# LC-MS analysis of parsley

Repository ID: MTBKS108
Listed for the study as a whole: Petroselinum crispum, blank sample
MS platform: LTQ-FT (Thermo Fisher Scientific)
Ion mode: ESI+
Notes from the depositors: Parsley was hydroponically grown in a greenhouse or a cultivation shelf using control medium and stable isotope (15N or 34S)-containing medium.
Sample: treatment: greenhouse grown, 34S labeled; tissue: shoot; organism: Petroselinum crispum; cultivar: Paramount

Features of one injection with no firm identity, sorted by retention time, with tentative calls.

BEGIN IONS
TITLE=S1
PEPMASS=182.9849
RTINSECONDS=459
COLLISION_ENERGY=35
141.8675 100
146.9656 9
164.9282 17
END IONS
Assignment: Reads as inorganic or metal-containing ion. The spectrum may be mixed.

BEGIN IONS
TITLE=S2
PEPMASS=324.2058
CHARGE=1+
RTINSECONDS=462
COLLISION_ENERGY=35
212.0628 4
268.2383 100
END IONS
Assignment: Ion formula probably C20H26N3O+. A better scan would help confirm this. Much of the strong signal is not assigned to this ion.

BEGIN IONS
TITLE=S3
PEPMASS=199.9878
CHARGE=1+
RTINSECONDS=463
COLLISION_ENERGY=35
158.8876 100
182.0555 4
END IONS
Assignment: Reads as inorganic or metal-containing ion. A better scan would help confirm this.

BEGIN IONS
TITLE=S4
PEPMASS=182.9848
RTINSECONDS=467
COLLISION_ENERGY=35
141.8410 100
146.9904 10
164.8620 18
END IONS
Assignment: Reads as inorganic or metal-containing ion. The spectrum may be mixed.

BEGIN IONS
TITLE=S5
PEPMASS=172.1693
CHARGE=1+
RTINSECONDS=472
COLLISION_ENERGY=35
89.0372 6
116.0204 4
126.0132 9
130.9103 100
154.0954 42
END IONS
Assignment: Ion formula probably C10H22NO+. Much of the strong signal is not assigned to this ion.

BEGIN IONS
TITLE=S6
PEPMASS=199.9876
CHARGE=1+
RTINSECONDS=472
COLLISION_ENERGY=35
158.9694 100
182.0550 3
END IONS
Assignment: Reads as inorganic or metal-containing ion. A better scan would help confirm this.

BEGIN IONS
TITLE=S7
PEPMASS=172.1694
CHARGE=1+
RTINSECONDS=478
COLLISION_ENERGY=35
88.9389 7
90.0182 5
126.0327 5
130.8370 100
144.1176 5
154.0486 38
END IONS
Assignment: Ion formula probably C10H22NO+. Much of the strong signal is not assigned to this ion.

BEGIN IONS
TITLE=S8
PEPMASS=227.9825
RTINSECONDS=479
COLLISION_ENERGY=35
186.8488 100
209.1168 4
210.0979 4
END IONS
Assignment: Reads as inorganic or metal-containing ion. A better scan would help confirm this.

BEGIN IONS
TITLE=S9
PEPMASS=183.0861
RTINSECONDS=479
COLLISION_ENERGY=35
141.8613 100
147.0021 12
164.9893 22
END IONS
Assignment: Ion formula probably C6H15O6+. Much of the strong signal is not assigned to this ion.

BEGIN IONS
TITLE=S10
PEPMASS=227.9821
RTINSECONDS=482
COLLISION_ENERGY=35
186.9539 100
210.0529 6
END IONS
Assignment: Reads as inorganic or metal-containing ion.

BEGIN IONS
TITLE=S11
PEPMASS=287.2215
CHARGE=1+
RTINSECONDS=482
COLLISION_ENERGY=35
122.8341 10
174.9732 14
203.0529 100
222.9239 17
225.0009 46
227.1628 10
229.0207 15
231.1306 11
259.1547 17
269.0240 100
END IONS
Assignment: Ion formula probably C16H31O4+. Much of the strong signal is not assigned to this ion.

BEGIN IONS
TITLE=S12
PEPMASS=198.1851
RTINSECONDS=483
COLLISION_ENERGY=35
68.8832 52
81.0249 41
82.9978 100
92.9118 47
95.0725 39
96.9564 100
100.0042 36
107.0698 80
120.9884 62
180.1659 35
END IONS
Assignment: Ion formula probably C12H24NO+. Much of the strong signal is not assigned to this ion.

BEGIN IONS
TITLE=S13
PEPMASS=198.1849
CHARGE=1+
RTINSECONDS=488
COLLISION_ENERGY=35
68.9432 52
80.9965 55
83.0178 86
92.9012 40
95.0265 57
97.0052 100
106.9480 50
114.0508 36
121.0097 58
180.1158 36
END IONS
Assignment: Ion formula probably C12H24NO+. A better scan would help confirm this. Much of the strong signal is not assigned to this ion.

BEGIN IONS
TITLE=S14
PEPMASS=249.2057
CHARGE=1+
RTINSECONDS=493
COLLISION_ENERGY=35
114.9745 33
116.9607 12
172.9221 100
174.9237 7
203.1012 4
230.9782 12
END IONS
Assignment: Reads as inorganic or metal-containing ion. A better scan would help confirm this.

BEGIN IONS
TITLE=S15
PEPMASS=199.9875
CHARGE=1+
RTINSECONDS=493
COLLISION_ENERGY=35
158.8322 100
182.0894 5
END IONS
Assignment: Reads as inorganic or metal-containing ion. A better scan would help confirm this.

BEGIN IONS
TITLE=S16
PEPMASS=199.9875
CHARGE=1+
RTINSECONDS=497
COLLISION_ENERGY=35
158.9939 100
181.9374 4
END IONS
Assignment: Reads as inorganic or metal-containing ion. A better scan would help confirm this.

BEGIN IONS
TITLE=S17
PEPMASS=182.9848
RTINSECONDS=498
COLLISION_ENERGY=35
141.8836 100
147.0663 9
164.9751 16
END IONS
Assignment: Not annotated. The spectrum may be mixed.

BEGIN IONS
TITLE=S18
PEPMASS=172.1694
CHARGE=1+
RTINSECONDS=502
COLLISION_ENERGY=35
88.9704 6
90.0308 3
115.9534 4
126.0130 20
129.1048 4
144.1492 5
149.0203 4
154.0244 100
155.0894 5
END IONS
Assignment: Ion formula probably C10H22NO+. Much of the strong signal is not assigned to this ion.

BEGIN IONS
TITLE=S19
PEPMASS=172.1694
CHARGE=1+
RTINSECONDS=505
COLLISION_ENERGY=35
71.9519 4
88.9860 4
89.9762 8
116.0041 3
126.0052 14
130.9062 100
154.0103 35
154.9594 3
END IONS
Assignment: Ion formula probably C10H22NO+. Much of the strong signal is not assigned to this ion.

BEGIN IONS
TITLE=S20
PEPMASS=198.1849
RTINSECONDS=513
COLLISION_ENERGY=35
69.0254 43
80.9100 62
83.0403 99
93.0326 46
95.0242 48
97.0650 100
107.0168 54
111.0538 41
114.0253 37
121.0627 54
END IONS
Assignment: Ion formula probably C12H24NO+. Much of the strong signal is not assigned to this ion.

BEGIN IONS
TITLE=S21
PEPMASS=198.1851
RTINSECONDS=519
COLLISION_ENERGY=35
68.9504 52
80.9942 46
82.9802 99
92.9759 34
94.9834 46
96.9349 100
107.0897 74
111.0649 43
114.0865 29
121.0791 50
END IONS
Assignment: Ion formula probably C12H24NO+. Much of the strong signal is not assigned to this ion.

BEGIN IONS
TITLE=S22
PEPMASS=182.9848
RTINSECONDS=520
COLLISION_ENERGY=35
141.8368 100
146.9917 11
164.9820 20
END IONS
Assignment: Reads as inorganic or metal-containing ion. The spectrum may be mixed.

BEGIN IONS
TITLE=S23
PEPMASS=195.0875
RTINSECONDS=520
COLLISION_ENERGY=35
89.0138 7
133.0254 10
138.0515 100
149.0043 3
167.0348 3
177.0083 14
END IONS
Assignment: Ion formula probably C8H11N4O2+. Much of the strong signal is not assigned to this ion.

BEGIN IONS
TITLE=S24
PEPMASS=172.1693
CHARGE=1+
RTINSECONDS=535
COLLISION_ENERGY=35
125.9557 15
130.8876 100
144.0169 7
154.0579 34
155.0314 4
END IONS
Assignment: Ion formula probably C10H22NO+. Much of the strong signal is not assigned to this ion.

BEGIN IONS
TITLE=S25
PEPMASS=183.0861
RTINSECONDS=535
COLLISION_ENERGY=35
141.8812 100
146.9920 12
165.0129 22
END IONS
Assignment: Ion formula probably C6H15O6+. Much of the strong signal is not assigned to this ion.

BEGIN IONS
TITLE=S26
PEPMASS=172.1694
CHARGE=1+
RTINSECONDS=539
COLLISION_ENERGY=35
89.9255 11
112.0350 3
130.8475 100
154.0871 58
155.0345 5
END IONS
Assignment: Ion formula probably C10H22NO+. Much of the strong signal is not assigned to this ion.

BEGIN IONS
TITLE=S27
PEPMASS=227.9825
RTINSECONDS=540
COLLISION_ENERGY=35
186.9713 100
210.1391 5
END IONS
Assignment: Reads as inorganic or metal-containing ion. A better scan would help confirm this.

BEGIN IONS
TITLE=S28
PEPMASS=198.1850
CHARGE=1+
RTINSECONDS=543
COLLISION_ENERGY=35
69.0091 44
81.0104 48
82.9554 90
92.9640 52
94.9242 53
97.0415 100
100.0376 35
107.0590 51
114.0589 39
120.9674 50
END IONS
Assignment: Ion formula probably C12H24NO+. Much of the strong signal is not assigned to this ion.

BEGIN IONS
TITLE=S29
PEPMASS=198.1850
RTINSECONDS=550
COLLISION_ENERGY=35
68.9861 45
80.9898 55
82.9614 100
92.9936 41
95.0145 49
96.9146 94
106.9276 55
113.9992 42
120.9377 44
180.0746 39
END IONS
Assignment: Ion formula probably C12H24NO+. Much of the strong signal is not assigned to this ion.

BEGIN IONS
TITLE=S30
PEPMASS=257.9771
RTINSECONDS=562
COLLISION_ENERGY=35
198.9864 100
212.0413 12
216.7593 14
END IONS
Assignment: Reads as inorganic or metal-containing ion.
